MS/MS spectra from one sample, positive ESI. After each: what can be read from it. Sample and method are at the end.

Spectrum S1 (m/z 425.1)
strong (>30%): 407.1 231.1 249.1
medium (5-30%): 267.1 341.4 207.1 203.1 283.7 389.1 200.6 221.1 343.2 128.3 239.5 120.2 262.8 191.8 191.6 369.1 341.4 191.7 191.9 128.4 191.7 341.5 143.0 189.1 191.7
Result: C20H25O10+; most likely C20H24O10 as [M+H]+. No structure assigned. This scan alone may not settle the call. It comes off at 6.3 min.

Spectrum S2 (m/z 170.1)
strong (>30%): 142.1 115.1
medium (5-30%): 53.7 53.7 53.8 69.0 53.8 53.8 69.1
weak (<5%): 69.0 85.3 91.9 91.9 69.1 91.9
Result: Ion formula C11H8NO+; adduct and structure open. This scan alone may not settle the call. It comes off at 6.4 min.
Possible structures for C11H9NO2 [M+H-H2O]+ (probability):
Indoleacrylic acid, O=C(O)C=Cc1c[nH]c2ccccc12, p=0.29
none of these, p=0.71

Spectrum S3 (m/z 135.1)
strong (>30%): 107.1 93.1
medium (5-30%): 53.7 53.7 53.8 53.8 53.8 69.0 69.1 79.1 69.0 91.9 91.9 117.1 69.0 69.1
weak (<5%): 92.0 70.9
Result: Ion formula C10H15+; adduct and structure open. This scan alone may not settle the call. It comes off at 6.5 min.
Possible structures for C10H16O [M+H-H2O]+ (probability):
Carveol, C=C(C)C1CC=C(C)C(O)C1, p=0.21
none of these, p=0.79

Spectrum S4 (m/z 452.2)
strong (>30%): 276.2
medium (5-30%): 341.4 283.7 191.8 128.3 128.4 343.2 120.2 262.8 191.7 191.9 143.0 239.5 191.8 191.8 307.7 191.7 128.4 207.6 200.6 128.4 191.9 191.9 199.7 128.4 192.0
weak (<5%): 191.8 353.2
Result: Ion formula probably C22H30NO9+. This scan alone may not settle the call. It comes off at 6.6 min.

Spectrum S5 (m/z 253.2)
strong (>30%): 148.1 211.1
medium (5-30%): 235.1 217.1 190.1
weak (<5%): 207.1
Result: Ion formula probably C13H21N2O3+. This scan alone may not settle the call. It comes off at 6.7 min.

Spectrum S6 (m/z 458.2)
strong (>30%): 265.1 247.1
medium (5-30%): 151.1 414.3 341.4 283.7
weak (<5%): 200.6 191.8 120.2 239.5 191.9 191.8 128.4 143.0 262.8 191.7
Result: Ion formula probably C21H32NO10+. This scan alone may not settle the call. It comes off at 6.7 min.

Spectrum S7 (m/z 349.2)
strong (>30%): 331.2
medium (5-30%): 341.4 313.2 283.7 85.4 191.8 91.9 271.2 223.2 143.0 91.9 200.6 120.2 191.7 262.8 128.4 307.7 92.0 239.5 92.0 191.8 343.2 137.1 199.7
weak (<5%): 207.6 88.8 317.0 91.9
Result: C21H33O4+; most likely C21H32O4 as [M+H]+. No structure assigned. Likely class: Steroids and steroid derivatives. This scan alone may not settle the call. It comes off at 6.7 min.
Possible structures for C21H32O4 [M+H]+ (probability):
CC(=O)C1(O)CCC2C3CCC4CC(O)CCC4(C)C3C(=O)CC21C, p=0.32
Alfadolone, CC12CC(=O)C3C(CCC4CC(O)CCC43C)C1CCC2C(=O)CO, p=0.25
none of these, p=0.43

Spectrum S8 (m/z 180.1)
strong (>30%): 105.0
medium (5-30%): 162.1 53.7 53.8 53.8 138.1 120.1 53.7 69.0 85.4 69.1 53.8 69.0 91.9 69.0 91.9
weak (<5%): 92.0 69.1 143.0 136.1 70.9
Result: [M+H]+ of C9H9NO3; best candidate, uncertain: Hippuric acid, O=C(O)CNC(=O)c1ccccc1. This scan alone may not settle the call. It comes off at 6.8 min.
Possible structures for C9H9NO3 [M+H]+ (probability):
Hippuric acid, O=C(O)CNC(=O)c1ccccc1, p=0.59
none of these, p=0.41

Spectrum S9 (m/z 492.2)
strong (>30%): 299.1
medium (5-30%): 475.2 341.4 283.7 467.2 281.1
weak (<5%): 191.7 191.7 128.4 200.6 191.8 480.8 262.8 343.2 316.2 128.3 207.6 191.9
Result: C24H30NO10+; most likely C24H26O10 as [M+NH4]+. No structure assigned. This scan alone may not settle the call. It comes off at 6.8 min.

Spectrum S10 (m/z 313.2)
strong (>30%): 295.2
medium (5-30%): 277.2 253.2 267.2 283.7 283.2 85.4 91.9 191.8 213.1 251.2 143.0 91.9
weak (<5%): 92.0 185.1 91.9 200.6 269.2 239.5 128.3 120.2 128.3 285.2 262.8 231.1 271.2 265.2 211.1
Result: Ion formula C16H25O6+; adduct and structure open. This scan alone may not settle the call. It comes off at 6.8 min.

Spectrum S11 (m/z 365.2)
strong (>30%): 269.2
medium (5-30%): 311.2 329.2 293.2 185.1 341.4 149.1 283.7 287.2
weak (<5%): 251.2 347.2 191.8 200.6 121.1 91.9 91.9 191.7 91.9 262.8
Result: C21H33O5+; most likely C21H32O5 as [M+H]+. No structure assigned. This scan alone may not settle the call. It comes off at 6.8 min.
Possible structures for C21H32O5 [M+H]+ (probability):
5beta-dihydrocortisol, CC12CCC(=O)CC1CCC1C2C(O)CC2(C)C1CCC2(O)C(=O)CO, p=0.15
none of these, p=0.85

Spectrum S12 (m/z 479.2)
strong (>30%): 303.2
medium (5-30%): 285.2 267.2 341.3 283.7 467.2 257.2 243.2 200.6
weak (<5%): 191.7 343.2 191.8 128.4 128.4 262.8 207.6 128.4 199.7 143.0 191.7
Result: Ion formula probably C25H35O9+. This scan alone may not settle the call. It comes off at 6.9 min.
Possible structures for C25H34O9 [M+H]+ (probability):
4-Hadg, CC12CCC3C(CCC4=C(OC5OC(C(=O)O)C(O)C(O)C5O)C(=O)CCC43C)C1CCC2=O, p=0.10
none of these, p=0.90

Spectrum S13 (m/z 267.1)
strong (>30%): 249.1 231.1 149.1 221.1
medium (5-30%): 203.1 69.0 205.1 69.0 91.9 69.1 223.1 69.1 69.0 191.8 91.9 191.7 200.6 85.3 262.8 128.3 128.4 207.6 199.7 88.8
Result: C14H19O5+; most likely C14H18O5 as [M+H]+. No structure assigned. This scan alone may not settle the call. It comes off at 7.0 min.

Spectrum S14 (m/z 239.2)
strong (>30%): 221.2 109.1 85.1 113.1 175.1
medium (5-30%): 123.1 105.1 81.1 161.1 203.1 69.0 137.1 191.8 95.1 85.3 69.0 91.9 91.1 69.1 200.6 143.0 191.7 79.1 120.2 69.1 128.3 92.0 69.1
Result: C14H23O3+; most likely C14H22O3 as [M+H]+. No structure assigned. This scan alone may not settle the call. It comes off at 7.0 min.

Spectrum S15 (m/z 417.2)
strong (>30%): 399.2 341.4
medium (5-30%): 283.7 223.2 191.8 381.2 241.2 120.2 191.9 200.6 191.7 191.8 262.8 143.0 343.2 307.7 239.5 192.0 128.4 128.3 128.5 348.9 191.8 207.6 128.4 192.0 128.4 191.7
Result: Ion formula probably C20H33O9+. This ion alone may not settle the call. It comes off at 7.3 min.

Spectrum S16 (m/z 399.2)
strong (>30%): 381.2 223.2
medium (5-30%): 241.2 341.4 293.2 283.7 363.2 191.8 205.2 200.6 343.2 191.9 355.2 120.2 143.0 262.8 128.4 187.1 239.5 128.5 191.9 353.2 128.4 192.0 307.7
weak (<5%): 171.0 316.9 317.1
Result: C20H31O8+; most likely C20H30O8 as [M+H]+. No structure assigned. This scan alone may not settle the call. It comes off at 7.3 min.

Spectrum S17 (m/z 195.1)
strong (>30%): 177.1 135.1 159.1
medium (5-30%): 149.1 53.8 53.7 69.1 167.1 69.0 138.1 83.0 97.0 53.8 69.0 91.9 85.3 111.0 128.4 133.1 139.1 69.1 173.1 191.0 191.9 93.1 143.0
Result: Ion formula C12H19O2+; adduct and structure open. This scan alone may not settle the call. It comes off at 7.4 min.

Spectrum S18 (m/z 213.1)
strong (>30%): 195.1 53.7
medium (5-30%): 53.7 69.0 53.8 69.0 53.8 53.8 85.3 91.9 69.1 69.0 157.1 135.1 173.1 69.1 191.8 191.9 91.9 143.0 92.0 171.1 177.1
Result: Ion formula C12H21O3+; adduct and structure open. This scan alone may not settle the call. It comes off at 7.4 min.

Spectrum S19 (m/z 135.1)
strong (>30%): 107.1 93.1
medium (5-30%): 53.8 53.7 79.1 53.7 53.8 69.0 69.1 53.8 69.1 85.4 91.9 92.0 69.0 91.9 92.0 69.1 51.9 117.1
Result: Ion formula probably C10H15+. This scan alone may not settle the call. It comes off at 7.4 min.

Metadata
Organism: Homo sapiens
MS platform: LTQ Orbitrap
Sample: treatment: bilberry (Vaccinium myrtillus) supplement; time: 24 h; method: positive ionization, DDA, LTQ Orbitrap; material: urine
Title: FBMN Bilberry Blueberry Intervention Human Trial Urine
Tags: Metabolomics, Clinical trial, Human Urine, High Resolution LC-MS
